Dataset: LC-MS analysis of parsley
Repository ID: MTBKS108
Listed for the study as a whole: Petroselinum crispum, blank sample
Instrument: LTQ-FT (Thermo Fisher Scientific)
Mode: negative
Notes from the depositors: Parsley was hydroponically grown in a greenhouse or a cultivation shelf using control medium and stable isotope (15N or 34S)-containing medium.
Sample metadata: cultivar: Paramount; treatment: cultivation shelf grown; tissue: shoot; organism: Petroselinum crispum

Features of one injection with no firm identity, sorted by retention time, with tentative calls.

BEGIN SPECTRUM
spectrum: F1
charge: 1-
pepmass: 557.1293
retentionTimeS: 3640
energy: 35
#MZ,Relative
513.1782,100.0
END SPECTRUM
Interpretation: Ion formula probably C27H25O13-. This scan alone may not settle the call. Much of the strong signal is not assigned to this ion.

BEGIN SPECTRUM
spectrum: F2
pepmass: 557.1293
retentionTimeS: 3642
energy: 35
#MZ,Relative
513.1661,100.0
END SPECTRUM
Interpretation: Ion formula probably C27H25O13-. This scan alone may not settle the call. Much of the strong signal is not assigned to this ion.

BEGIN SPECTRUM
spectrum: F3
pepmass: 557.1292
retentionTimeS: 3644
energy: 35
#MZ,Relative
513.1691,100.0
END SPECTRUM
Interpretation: Ion formula probably C27H25O13-. This scan alone may not settle the call. Much of the strong signal is not assigned to this ion.

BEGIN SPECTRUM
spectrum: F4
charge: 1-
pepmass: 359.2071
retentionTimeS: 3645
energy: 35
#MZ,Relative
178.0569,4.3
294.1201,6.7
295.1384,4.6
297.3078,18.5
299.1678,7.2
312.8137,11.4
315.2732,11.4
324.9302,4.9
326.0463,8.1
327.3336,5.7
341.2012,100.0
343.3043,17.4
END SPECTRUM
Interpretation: Ion formula probably C18H31O7-.

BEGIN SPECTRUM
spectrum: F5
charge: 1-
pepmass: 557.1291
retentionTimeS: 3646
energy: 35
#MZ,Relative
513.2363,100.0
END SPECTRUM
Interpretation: Ion formula probably C27H25O13-. This scan alone may not settle the call. Much of the strong signal is not assigned to this ion.

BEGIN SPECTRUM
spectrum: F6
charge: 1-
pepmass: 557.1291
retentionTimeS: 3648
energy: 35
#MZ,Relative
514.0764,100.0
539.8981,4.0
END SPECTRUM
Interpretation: Ion formula probably C27H25O13-. This scan alone may not settle the call. (p = 0.74).
Annotated peaks: 514.0764 C24H18O13-•

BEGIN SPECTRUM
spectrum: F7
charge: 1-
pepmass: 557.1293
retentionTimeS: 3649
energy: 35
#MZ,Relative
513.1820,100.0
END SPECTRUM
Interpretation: Ion formula probably C27H25O13-. This scan alone may not settle the call. Much of the strong signal is not assigned to this ion.

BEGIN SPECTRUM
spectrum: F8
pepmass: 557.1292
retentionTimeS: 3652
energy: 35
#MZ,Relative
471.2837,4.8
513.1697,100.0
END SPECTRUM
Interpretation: Ion formula probably C27H25O13-. This scan alone may not settle the call. Much of the strong signal is not assigned to this ion.

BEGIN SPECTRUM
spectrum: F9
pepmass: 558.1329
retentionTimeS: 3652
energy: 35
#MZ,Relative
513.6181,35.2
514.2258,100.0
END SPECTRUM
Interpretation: Ion formula probably C27H25O13-. The selected precursor is its M+1 isotope peak.

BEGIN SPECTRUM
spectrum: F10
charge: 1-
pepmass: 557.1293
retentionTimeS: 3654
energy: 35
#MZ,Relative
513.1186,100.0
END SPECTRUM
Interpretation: Ion formula probably C27H25O13-. This scan alone may not settle the call. Much of the strong signal is not assigned to this ion.

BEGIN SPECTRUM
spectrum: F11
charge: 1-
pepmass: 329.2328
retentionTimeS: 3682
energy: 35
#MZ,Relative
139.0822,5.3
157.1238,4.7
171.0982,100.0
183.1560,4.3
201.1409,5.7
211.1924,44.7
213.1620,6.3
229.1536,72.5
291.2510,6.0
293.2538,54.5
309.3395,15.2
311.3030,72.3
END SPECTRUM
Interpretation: Ion formula probably C18H33O5-. Much of the strong signal is not assigned to this ion.

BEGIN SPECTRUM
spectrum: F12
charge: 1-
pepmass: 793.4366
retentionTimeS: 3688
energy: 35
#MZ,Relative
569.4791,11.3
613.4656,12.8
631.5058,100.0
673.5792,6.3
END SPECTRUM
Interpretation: Ion formula probably C42H65O14-. Another ion of the same compound would help confirm this. Much of the strong signal is not assigned to this ion.

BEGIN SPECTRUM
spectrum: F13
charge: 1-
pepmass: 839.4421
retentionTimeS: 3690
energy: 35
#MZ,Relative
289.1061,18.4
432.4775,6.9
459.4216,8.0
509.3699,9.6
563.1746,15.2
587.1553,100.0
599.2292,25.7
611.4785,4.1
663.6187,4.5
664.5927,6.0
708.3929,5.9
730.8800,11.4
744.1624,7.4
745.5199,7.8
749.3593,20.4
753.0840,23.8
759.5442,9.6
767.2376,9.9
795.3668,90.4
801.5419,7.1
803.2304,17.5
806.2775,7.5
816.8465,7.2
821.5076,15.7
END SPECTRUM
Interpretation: Ion formula probably C43H67O16-. This scan alone may not settle the call. Much of the strong signal is not assigned to this ion.

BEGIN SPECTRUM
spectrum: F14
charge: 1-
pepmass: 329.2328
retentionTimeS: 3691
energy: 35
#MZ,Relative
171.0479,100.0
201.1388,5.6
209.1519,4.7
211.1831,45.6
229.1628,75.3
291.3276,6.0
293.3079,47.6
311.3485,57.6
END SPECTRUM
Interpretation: Ion formula probably C18H33O5-. Much of the strong signal is not assigned to this ion.

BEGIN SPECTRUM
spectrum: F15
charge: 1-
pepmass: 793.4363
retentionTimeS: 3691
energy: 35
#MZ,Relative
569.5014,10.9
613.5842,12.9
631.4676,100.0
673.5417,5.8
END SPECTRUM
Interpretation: Ion formula probably C42H65O14-. Another ion of the same compound would help confirm this. Much of the strong signal is not assigned to this ion.

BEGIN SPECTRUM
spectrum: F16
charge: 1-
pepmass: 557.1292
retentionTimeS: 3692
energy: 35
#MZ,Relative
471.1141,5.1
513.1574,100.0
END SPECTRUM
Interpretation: Formula candidates: C35H20F3N2S- (score 0.18, explains 93%). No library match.

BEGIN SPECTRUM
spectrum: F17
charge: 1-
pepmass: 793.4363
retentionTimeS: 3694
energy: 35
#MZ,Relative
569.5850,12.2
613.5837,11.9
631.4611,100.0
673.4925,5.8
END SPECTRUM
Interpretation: The ion is C42H65O14-. This scan alone may not settle the call.

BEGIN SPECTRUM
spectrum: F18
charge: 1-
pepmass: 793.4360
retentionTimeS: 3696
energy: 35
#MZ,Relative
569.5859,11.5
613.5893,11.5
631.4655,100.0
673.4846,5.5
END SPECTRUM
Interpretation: The ion is C42H65O14-. This scan alone may not settle the call. Much of the strong signal is not assigned to this ion.

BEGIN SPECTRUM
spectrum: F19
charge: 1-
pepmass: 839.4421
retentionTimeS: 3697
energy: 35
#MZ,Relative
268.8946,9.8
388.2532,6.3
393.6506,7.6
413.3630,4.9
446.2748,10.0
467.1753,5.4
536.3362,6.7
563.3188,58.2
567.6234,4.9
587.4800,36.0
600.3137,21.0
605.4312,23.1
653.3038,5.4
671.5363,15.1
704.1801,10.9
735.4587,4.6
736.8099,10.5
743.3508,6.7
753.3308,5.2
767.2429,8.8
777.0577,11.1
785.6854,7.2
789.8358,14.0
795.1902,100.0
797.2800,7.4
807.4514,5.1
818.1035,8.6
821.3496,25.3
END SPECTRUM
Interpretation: Ion formula probably C43H67O16-. This scan alone may not settle the call. Much of the strong signal is not assigned to this ion.
